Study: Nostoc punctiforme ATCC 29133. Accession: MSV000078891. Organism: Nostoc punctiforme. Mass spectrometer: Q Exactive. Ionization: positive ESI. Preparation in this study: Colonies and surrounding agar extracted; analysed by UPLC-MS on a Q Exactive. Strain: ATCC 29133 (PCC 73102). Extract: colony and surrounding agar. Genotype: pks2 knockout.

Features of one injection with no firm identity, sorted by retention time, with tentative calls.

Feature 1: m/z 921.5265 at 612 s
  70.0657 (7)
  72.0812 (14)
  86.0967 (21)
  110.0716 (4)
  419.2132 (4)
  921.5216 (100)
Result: Low-mass fragments fit 110.0716 C5H8N3+, 86.0967 C5H12N+, 72.0812 C4H10N+, 70.0657 C4H8N+. Commonly read as 110.0716 (histidine immonium), 86.0967 (leucine or isoleucine immonium), 70.0657 (proline immonium), though other structures fit. No confident formula. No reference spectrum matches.

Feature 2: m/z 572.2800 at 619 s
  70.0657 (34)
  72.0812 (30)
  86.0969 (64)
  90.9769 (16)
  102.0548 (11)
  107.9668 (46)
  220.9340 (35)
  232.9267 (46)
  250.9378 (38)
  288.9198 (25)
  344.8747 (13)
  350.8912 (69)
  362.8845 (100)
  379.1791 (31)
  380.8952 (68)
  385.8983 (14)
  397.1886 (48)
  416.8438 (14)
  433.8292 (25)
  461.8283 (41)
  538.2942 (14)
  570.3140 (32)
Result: Low-mass fragments fit 102.0548 C4H8NO2+, 86.0969 C5H12N+, 72.0812 C4H10N+, 70.0657 C4H8N+. Commonly read as 86.0969 (leucine or isoleucine immonium), 70.0657 (proline immonium), though other structures fit. No confident formula. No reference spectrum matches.

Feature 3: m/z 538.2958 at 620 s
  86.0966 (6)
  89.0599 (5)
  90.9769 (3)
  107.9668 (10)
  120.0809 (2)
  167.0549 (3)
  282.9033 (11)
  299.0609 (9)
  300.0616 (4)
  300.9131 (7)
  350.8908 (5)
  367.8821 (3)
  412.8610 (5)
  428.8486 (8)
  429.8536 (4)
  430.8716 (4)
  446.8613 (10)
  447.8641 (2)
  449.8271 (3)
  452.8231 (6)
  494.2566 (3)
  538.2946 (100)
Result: Low-mass fragments fit 120.0809 C8H10N+, 89.0599 C4H9O2+, 86.0966 C5H12N+. Commonly read as 120.0809 (phenylalanine immonium), 89.0599 (polyethylene glycol unit), 86.0966 (leucine or isoleucine immonium), though other structures fit. No confident formula. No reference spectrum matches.

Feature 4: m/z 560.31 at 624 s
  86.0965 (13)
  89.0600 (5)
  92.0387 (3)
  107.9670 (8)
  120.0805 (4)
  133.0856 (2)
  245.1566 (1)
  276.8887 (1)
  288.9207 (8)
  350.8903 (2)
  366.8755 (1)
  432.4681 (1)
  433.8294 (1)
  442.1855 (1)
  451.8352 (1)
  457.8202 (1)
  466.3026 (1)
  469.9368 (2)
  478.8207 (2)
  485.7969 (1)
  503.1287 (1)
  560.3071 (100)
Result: Low-mass fragments fit 120.0805 C8H10N+, 89.0600 C4H9O2+, 86.0965 C5H12N+. Commonly read as 120.0805 (phenylalanine immonium), 89.0600 (polyethylene glycol unit), 86.0965 (leucine or isoleucine immonium), though other structures fit. No confident formula. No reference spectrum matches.

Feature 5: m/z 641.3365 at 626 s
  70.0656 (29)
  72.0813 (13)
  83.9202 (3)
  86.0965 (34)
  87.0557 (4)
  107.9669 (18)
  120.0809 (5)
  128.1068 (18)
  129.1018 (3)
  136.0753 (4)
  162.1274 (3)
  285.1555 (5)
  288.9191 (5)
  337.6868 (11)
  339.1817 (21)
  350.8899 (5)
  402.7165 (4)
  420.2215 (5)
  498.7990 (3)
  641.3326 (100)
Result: Low-mass fragments fit 162.1274 C11H16N+, 120.0809 C8H10N+, 87.0557 C3H7N2O+, 86.0965 C5H12N+, 72.0813 C4H10N+, 70.0656 C4H8N+. Commonly read as 86.0965 (leucine or isoleucine immonium), 70.0656 (proline immonium), though other structures fit. No confident formula. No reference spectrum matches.

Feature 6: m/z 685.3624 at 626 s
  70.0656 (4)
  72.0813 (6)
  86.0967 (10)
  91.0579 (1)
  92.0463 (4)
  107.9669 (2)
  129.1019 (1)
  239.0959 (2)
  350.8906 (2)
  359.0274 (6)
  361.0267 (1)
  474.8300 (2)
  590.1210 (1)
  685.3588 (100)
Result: Low-mass fragments fit 86.0967 C5H12N+, 72.0813 C4H10N+, 70.0656 C4H8N+. Commonly read as 86.0967 (leucine or isoleucine immonium), 70.0656 (proline immonium), though other structures fit. No confident formula. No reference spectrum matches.

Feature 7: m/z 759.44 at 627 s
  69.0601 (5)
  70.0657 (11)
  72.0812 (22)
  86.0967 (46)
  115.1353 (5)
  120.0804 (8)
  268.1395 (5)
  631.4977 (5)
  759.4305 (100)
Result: Low-mass fragments fit 120.0804 C8H10N+, 86.0967 C5H12N+, 72.0812 C4H10N+, 70.0657 C4H8N+. Commonly read as 120.0804 (phenylalanine immonium), 86.0967 (leucine or isoleucine immonium), 70.0657 (proline immonium), though other structures fit. No confident formula. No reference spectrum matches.

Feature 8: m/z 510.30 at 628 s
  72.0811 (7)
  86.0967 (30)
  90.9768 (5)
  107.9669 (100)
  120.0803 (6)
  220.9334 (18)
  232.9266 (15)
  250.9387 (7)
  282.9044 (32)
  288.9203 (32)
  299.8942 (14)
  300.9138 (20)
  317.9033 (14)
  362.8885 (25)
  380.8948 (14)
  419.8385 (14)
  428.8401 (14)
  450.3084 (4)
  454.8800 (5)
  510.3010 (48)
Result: Low-mass fragments fit 120.0803 C8H10N+, 86.0967 C5H12N+, 72.0811 C4H10N+. Commonly read as 86.0967 (leucine or isoleucine immonium), though other structures fit. No confident formula. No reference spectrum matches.

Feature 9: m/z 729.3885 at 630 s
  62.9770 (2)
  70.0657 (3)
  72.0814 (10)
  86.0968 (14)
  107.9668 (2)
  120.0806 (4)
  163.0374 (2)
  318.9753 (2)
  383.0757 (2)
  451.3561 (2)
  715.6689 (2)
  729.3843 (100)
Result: Low-mass fragments fit 120.0806 C8H10N+, 86.0968 C5H12N+, 72.0814 C4H10N+, 70.0657 C4H8N+. Commonly read as 120.0806 (phenylalanine immonium), 86.0968 (leucine or isoleucine immonium), 70.0657 (proline immonium), though other structures fit. No confident formula. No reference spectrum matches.

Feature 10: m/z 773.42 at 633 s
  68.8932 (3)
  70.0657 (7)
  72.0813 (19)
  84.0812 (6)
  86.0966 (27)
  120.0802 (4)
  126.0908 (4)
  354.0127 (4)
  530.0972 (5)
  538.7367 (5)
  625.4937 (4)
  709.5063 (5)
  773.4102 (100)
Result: Low-mass fragments fit 86.0966 C5H12N+, 84.0812 C5H10N+, 72.0813 C4H10N+, 70.0657 C4H8N+. Commonly read as 86.0966 (leucine or isoleucine immonium), 84.0812 (lysine or pipecolate immonium), 70.0657 (proline immonium), though other structures fit. No confident formula. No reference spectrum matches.

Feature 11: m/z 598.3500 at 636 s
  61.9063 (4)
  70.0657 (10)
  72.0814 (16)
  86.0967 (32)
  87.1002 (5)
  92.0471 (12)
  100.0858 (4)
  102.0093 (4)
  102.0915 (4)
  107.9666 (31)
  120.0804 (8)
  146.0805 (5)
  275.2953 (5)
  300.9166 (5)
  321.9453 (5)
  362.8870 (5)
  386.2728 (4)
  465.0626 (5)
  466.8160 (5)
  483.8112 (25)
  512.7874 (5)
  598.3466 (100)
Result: Low-mass fragments fit 120.0804 C8H10N+, 102.0915 C5H12NO+, 86.0967 C5H12N+, 72.0814 C4H10N+, 70.0657 C4H8N+. Commonly read as 120.0804 (phenylalanine immonium), 86.0967 (leucine or isoleucine immonium), 70.0657 (proline immonium), though other structures fit. No confident formula. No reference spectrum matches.

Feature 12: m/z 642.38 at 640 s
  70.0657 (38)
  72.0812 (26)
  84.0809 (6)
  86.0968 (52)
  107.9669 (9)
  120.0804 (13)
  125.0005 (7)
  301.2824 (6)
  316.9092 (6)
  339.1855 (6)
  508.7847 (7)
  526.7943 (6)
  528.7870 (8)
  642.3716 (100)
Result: Low-mass fragments fit 120.0804 C8H10N+, 86.0968 C5H12N+, 84.0809 C5H10N+, 72.0812 C4H10N+, 70.0657 C4H8N+. Commonly read as 120.0804 (phenylalanine immonium), 86.0968 (leucine or isoleucine immonium), 70.0657 (proline immonium), though other structures fit. No confident formula. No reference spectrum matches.

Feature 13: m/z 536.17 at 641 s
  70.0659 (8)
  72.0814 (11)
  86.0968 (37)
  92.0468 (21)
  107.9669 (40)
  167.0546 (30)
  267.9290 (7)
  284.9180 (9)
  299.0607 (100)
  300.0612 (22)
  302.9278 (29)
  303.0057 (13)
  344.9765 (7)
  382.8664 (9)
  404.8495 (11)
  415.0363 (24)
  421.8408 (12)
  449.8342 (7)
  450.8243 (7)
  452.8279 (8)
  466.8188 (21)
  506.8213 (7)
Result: Low-mass fragments fit 86.0968 C5H12N+, 72.0814 C4H10N+, 70.0659 C4H8N+. Commonly read as 86.0968 (leucine or isoleucine immonium), though other structures fit. No confident formula. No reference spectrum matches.

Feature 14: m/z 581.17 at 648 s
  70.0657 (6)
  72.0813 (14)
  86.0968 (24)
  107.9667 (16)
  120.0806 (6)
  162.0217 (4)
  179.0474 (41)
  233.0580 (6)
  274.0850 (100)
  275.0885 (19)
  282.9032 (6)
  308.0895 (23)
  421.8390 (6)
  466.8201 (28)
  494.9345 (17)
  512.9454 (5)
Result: Low-mass fragments fit 120.0806 C8H10N+, 86.0968 C5H12N+, 72.0813 C4H10N+, 70.0657 C4H8N+. Commonly read as 86.0968 (leucine or isoleucine immonium), though other structures fit. No confident formula. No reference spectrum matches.

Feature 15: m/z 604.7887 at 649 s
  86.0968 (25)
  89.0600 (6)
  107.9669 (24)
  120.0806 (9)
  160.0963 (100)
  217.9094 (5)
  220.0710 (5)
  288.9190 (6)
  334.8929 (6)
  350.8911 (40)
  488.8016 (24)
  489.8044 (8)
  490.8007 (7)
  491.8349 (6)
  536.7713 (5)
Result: Low-mass fragments fit 120.0806 C8H10N+, 89.0600 C4H9O2+, 86.0968 C5H12N+. Commonly read as 86.0968 (leucine or isoleucine immonium), though other structures fit. No confident formula. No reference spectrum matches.

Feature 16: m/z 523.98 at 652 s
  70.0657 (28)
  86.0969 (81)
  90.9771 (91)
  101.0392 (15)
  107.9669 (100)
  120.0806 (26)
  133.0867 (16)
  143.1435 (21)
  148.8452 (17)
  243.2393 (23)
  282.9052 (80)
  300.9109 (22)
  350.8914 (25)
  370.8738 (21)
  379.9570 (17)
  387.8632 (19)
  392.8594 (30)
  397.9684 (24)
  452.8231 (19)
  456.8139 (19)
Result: Low-mass fragments fit 143.1435 C9H19O+, 133.0867 C6H13O3+, 120.0806 C8H10N+, 101.0392 C8H5+, 86.0969 C5H12N+, 70.0657 C4H8N+. Commonly read as 133.0867 (polyethylene glycol unit), 120.0806 (phenylalanine immonium), 86.0969 (leucine or isoleucine immonium), though other structures fit. No confident formula. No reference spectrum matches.

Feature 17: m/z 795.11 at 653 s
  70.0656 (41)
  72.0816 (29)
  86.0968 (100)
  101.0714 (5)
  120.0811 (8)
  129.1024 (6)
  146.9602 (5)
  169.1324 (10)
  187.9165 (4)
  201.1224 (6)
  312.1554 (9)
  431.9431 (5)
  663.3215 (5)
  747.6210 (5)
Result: Low-mass fragments fit 120.0811 C8H10N+, 101.0714 C4H9N2O+, 86.0968 C5H12N+, 72.0816 C4H10N+, 70.0656 C4H8N+. Commonly read as 86.0968 (leucine or isoleucine immonium), 70.0656 (proline immonium), though other structures fit. No confident formula. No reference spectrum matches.

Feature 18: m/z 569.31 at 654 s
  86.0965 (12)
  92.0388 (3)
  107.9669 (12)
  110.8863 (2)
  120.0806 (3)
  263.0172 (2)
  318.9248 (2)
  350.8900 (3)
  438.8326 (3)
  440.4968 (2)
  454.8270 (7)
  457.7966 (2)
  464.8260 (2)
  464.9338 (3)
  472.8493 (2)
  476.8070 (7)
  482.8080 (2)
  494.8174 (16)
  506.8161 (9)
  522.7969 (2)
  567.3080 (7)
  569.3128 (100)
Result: Low-mass fragments fit 120.0806 C8H10N+, 86.0965 C5H12N+. Commonly read as 120.0806 (phenylalanine immonium), 86.0965 (leucine or isoleucine immonium), though other structures fit. No confident formula. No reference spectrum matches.

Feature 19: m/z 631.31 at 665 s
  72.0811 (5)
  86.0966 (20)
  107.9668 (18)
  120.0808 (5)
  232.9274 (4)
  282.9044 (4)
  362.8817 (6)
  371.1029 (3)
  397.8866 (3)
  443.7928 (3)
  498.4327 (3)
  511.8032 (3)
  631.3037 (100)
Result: Low-mass fragments fit 120.0808 C8H10N+, 86.0966 C5H12N+, 72.0811 C4H10N+. Commonly read as 120.0808 (phenylalanine immonium), 86.0966 (leucine or isoleucine immonium), though other structures fit. No confident formula. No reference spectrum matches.

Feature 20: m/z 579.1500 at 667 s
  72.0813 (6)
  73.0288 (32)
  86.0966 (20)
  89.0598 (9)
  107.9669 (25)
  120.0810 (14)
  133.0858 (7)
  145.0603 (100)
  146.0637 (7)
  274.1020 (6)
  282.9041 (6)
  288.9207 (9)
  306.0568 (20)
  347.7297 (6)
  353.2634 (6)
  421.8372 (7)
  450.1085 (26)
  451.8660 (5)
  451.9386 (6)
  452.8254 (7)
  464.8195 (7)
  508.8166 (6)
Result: Low-mass fragments fit 120.0810 C8H10N+, 89.0598 C4H9O2+, 86.0966 C5H12N+, 73.0288 C3H5O2+, 72.0813 C4H10N+. Commonly read as 86.0966 (leucine or isoleucine immonium), though other structures fit. No confident formula. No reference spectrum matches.

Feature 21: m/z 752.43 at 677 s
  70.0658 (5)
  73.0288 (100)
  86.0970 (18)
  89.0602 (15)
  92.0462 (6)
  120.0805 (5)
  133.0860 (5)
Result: Low-mass fragments fit 89.0602 C4H9O2+, 86.0970 C5H12N+, 73.0288 C3H5O2+. Commonly read as 86.0970 (leucine or isoleucine immonium), though other structures fit. No confident formula. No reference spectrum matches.

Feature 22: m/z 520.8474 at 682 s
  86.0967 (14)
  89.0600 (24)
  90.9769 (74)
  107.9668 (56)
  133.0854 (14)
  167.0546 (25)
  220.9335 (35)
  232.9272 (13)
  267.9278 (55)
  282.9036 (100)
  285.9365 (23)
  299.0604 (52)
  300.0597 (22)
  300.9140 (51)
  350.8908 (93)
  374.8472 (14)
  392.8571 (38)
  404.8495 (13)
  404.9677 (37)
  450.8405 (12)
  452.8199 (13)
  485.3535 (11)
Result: Likely inorganic or metal-containing ion.
